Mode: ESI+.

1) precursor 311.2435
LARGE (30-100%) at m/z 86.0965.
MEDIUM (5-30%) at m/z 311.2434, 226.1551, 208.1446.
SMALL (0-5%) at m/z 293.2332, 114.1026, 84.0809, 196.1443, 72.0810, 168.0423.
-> Ranked ion formulas (unconfirmed): C16H31N4O2+ (96% of fragment height). Top candidate: [M+H]+ of C16H30N4O2. Under C16H31N4O2+: fragments: 226.1551 C11H20N3O2+, 208.1446 C11H18N3O+, 86.0965 C5H12N+. tR 54 s.

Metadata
Organism or sample type: Ampelomyces
Acquired on: Q Exactive
Study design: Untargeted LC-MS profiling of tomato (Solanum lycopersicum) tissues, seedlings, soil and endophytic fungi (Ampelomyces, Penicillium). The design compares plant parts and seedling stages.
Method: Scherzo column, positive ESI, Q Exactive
Material: fungal Mycelia
Extract: methanol-water (1:1)
Data set: Tomato Endophyte Positive Mode
MassIVE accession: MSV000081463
